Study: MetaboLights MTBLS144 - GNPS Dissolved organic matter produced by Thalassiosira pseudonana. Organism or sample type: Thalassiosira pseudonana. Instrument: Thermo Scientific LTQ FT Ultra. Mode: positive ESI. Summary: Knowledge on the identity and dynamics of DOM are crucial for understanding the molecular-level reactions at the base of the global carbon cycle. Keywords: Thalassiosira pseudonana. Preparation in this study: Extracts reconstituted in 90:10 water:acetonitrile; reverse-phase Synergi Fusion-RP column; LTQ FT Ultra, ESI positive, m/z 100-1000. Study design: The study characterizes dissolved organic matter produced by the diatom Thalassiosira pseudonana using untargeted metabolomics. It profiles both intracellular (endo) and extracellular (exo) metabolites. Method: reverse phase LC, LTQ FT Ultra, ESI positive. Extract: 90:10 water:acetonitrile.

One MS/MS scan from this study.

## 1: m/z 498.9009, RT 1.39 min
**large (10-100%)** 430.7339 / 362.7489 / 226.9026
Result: Likely inorganic or metal-containing ion.
